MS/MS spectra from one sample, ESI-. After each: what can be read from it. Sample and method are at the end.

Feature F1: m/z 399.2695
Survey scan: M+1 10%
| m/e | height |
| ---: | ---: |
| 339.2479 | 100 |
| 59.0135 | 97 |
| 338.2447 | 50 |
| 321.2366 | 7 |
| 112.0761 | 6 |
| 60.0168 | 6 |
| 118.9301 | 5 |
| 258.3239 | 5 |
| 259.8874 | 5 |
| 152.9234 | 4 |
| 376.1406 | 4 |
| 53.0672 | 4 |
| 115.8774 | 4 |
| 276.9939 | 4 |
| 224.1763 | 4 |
Best ion formula, uncertain: C20H36N3O5-. The selected precursor is its M+1 isotope peak. tR 1.4 min. Energy setting: 35.

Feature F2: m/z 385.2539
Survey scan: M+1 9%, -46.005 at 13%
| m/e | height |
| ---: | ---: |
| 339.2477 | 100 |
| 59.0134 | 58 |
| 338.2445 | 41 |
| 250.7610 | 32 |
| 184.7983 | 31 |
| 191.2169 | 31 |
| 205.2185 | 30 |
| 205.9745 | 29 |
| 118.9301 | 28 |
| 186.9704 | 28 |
Composition C19H34N3O5-; not identified further. The selected precursor is its M+1 isotope peak. tR 1.4 min. Energy setting: 35.

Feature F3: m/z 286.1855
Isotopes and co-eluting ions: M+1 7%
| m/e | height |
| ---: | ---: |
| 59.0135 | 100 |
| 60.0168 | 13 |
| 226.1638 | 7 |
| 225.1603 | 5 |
Best ion formula, uncertain: C14H25N2O4-. The selected precursor is its M+1 isotope peak. (p = 0.88). tR 1.5 min. Energy setting: 35.

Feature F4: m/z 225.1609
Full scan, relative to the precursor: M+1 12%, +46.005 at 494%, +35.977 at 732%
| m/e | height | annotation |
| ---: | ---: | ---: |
| 225.1604 | 100 | C12H21N2O2- precursor |
| 59.0135 | 86 | C2H3O2- |
| 129.1027 | 42 | C6H13N2O- (C6H8O lost) |
| 130.0868 | 26 | C6H12NO2- (C6H9N lost) |
| 192.0238 | 17 |  |
| 98.9527 | 14 |  |
Likely formula C12H22N2O2 ([M-H]-, ion C12H21N2O2-). (p = 0.75). tR 1.5 min. Energy setting: 35.

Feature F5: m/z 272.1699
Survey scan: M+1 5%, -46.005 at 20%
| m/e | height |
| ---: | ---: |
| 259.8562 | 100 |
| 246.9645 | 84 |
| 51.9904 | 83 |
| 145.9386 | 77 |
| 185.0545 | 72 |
Best ion formula, uncertain: C13H23N2O4-. The selected precursor is its M+1 isotope peak. tR 1.5 min. Energy setting: 35.

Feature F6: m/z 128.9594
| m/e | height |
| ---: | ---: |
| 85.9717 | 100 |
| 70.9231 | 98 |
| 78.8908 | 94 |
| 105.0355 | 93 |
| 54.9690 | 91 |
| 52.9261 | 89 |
Reads as inorganic or metal-containing ion. (p = 0.65) The spectrum may be mixed. tR 1.6 min. Energy setting: 35.

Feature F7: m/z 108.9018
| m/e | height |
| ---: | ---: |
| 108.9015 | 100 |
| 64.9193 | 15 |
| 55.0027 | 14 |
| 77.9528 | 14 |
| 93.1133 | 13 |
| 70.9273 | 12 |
Reads as inorganic or metal-containing ion. (p = 0.65). tR 1.9 min. Energy setting: 35.

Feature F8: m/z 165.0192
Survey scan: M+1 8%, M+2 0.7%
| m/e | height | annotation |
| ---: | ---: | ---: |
| 121.0291 | 100 | C7H5O2- (CO2 lost) |
| 165.0189 | 5 | C8H5O4- precursor |
| 102.3855 | 3 |  |
Likely formula C8H6O4 ([M-H]-, ion C8H5O4-). This scan alone may not settle the call. (p = 0.86). tR 1.9 min. Energy setting: 35.

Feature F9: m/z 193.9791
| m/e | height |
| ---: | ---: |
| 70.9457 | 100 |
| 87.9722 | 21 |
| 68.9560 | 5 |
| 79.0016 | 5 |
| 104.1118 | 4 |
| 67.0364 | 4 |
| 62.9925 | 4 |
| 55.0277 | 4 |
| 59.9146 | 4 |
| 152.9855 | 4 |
Reads as inorganic or metal-containing ion. (p = 0.65). tR 2.2 min. Energy setting: 35.

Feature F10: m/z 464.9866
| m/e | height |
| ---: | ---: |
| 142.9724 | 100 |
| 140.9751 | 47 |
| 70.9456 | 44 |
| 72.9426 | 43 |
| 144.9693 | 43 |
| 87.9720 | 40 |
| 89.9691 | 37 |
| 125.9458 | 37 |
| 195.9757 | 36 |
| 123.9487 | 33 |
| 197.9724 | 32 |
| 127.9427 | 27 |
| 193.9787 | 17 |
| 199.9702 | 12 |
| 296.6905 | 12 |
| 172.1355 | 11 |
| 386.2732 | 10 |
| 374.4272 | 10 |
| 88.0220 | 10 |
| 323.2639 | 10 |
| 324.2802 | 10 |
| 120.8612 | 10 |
Reads as inorganic or metal-containing ion. (p = 0.80). tR 2.2 min. Energy setting: 35.

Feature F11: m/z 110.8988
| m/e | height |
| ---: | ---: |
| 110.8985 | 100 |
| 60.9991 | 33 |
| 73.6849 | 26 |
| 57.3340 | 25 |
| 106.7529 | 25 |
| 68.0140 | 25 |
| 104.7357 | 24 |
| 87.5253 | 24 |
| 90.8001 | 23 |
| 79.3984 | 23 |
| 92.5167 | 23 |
Reads as inorganic or metal-containing ion. This scan alone may not settle the call. (p = 0.76). tR 2.2 min. Energy setting: 35.

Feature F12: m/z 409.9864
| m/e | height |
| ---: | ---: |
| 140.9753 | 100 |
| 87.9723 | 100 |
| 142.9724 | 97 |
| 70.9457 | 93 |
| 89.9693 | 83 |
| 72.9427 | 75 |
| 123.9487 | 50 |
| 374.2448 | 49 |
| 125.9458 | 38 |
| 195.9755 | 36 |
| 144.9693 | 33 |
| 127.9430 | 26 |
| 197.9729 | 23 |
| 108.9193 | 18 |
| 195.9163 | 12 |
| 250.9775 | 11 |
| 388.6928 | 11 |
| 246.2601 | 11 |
Reads as inorganic or metal-containing ion. (p = 0.80). tR 2.3 min. Energy setting: 35.

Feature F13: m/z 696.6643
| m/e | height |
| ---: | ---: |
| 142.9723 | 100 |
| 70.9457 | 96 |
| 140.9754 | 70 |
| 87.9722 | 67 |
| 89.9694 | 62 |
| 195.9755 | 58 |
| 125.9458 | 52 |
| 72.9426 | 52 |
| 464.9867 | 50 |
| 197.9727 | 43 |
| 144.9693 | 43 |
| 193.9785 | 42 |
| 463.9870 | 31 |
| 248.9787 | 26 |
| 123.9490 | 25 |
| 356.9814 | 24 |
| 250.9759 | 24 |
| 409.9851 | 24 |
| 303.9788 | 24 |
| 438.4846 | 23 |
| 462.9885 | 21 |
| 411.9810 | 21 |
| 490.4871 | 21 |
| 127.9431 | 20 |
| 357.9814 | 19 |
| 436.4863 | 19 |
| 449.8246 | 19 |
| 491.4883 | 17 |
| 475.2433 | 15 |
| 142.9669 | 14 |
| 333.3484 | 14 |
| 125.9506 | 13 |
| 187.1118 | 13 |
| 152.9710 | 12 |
Reads as inorganic or metal-containing ion. (p = 0.80) The spectrum may be mixed. tR 2.3 min. Energy setting: 35.

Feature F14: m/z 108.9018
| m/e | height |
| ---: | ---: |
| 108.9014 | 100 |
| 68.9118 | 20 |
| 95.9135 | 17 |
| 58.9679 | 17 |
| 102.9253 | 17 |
Reads as inorganic or metal-containing ion. (p = 0.65). tR 2.4 min. Energy setting: 35.

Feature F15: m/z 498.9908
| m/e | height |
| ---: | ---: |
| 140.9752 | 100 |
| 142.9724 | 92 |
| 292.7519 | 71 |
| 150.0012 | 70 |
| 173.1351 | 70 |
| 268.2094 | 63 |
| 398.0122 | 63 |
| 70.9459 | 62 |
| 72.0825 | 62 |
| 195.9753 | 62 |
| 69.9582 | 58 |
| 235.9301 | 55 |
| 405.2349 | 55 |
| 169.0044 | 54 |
Reads as inorganic or metal-containing ion. This scan alone may not settle the call. (p = 0.78) The spectrum may be mixed. tR 2.4 min. Energy setting: 35.

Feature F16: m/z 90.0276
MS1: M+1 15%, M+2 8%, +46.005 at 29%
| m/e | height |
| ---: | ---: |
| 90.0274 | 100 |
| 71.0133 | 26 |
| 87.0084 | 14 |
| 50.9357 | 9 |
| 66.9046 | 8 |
Best ion formula, uncertain: C3H5O3-. The selected precursor is its M+1 isotope peak. tR 2.7 min. Energy setting: 35.

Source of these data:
Species: Vibrio cholerae
Acquired on: Thermo Fusion Orbitrap
Sample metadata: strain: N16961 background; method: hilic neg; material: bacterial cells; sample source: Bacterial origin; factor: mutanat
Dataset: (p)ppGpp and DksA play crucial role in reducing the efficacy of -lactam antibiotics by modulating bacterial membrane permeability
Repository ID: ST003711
